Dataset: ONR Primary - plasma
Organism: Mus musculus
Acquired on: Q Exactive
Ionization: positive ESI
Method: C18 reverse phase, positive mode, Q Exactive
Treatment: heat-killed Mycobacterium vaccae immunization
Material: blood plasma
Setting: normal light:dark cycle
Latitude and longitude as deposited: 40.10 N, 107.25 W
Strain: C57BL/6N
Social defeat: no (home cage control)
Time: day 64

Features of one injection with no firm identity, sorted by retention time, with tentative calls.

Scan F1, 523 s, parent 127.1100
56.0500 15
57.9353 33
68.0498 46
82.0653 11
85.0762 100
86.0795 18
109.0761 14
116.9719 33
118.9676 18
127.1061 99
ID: Low-mass fragments fit 85.0762 C4H9N2+, 82.0653 C5H8N+, 68.0498 C4H6N+, 56.0500 C3H6N+. No confident formula. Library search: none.

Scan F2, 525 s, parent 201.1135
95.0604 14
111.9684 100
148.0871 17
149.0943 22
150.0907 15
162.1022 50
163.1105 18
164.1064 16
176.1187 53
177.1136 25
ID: Low-mass fragments fit 148.0871 C8H10N3+, 95.0604 C5H7N2+. No confident formula. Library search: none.

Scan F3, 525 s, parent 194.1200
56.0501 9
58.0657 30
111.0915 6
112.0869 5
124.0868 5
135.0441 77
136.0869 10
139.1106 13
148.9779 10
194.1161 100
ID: Low-mass fragments fit 58.0657 C3H8N+, 56.0501 C3H6N+. No confident formula. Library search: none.

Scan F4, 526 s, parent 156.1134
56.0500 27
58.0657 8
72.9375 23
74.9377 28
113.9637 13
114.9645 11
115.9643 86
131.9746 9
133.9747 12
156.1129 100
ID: Ion formula C7H14N3O+; adduct and structure open. Another ion of the same compound would help confirm this.

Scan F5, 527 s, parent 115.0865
56.0500 66 C3H6N+ (C2H5NO lost)
59.0608 36 C2H7N2+ (C3H4O lost)
70.0655 39 C4H8N+ (CH3NO lost)
72.9375 23
74.0604 42 C3H8NO+ (C2H3N lost)
74.9378 71
92.9482 24
97.0758 28 C5H9N2+ (H2O lost)
98.0601 19 C5H8NO+ (NH3 lost)
115.0867 100 precursor
ID: Ion formula C5H11N2O+; adduct and structure open.

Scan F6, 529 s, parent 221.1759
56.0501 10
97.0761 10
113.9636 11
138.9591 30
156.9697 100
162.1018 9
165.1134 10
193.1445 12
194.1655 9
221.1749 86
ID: Neutral losses: C2H4 to 193.1445. Low-mass fragments fit 165.1134 C8H13N4+, 97.0761 C5H9N2+, 56.0501 C3H6N+. No confident formula. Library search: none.

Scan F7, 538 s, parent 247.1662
56.0500 4
64.0641 3
65.8901 3
92.8707 3
124.0871 100 C6H10N3+ (C6H9N3 lost)
125.0904 3
146.8401 3
148.0876 5 C8H10N3+ (C4H9N3 lost)
220.1555 4 C11H18N5+ (HCN lost)
247.1674 20 precursor
ID: Ion formula probably C12H19N6+.

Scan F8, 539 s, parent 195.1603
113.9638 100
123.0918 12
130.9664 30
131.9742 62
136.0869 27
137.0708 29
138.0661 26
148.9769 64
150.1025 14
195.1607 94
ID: Neutral losses: C2H7N to 150.1025, C3H9N to 136.0869. Low-mass fragments fit 150.1025 C8H12N3+, 136.0869 C7H10N3+, 123.0918 C7H11N2+. No confident formula. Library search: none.
